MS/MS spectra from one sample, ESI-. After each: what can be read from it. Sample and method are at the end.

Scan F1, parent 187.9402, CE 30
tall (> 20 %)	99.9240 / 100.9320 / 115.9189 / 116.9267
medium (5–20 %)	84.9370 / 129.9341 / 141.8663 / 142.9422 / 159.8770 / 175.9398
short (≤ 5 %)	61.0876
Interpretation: Likely inorganic or metal-containing ion. Retention 65 s.

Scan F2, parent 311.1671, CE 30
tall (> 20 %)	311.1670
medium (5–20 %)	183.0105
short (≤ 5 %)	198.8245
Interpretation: Ion C17H27O3S-, likely [M-H]- of C17H28O3S; structure open. A better scan would help confirm this. Retention 80 s.
Ranked candidates for C17H28O3S [M-H]-: 4-undecan-2-ylbenzenesulfonic acid, CCCCCCCCCC(C)c1ccc(S(=O)(=O)O)cc1 17%; something else 83%
Fragment ions: 183.0105 = C8H7O3S-; 311.1670 = C17H27O3S- (precursor)

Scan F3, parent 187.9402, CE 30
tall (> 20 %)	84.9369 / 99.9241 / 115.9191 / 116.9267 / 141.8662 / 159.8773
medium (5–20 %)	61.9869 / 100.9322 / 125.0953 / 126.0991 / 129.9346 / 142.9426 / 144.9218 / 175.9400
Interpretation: Likely inorganic or metal-containing ion. Retention 93 s.

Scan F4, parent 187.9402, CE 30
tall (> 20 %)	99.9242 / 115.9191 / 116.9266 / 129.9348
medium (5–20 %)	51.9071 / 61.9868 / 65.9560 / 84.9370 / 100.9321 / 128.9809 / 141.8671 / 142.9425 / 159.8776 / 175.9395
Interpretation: Likely inorganic or metal-containing ion. Retention 78 s.

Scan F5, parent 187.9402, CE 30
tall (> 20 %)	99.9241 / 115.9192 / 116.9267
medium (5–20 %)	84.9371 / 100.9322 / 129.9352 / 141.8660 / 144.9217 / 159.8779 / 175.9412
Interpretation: Likely inorganic or metal-containing ion. Retention 86 s.

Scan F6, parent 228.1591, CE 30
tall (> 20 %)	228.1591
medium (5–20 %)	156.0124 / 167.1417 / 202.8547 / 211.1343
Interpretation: The ion is C12H22NO3-. A better scan would help confirm this. Retention 90 s.

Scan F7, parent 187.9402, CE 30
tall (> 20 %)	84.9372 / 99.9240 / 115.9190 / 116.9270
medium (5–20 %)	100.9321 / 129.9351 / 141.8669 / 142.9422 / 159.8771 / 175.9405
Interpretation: Likely inorganic or metal-containing ion. Retention 75 s.

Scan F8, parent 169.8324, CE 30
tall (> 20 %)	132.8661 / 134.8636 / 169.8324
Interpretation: Likely inorganic or metal-containing ion. A better scan would help confirm this. Retention 92 s.

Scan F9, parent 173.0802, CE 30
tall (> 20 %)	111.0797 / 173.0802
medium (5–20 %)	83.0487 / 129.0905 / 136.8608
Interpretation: Likely Suberic acid, O=C(O)CCCCCCC(=O)O (C8H14O4, [M-H]-). Retention 91 s.
Ranked candidates for C8H14O4 [M-H]-: Suberic acid, O=C(O)CCCCCCC(=O)O 81%; something else 19%
Fragment ions: 83.0487 = C5H7O-; 111.0797 = C7H11O-; 129.0905 = C7H13O2-; 173.0802 = C8H13O4- (precursor)

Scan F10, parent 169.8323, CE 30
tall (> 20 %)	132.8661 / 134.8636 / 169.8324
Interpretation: Likely inorganic or metal-containing ion. A better scan would help confirm this. Retention 86 s.

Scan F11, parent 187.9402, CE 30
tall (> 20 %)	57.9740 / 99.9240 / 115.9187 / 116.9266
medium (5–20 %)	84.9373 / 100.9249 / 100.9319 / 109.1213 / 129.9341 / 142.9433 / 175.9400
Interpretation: Likely inorganic or metal-containing ion. Retention 68 s.

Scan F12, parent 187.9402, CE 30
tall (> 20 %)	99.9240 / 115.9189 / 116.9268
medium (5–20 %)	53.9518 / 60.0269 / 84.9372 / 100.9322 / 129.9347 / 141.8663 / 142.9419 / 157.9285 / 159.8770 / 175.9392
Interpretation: Likely inorganic or metal-containing ion. Retention 72 s.

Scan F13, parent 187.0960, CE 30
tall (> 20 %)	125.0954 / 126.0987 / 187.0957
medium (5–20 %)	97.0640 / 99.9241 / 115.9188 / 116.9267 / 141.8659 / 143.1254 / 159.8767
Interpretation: The ion is C9H15O4-. A better scan would help confirm this. The spectrum may be mixed. Retention 92 s.

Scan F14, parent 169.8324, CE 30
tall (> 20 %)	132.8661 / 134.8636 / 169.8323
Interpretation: Likely inorganic or metal-containing ion. A better scan would help confirm this. Retention 89 s.

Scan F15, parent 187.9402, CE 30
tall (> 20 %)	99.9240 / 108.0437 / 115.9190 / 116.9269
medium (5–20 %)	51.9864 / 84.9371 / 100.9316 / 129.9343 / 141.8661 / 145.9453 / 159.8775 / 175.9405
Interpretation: Likely inorganic or metal-containing ion. Retention 83 s.

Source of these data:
Species: Homo sapiens
Mass spectrometer: Thermo Q Exactive Plus Orbitrap
Preparation in this study: 20 uL jejunum supernatant, biphasic liquid-liquid extraction; HILIC and CSH LC-MS/MS in positive and negative modes on Q Exactive Plus; MS-DIAL processing.
Study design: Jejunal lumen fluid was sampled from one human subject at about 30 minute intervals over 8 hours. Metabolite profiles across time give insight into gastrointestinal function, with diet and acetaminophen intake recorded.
This injection: method: HILIC, negative mode; material: jejunum lumen supernatant; time: time point 2; factor: Time point 2
Project: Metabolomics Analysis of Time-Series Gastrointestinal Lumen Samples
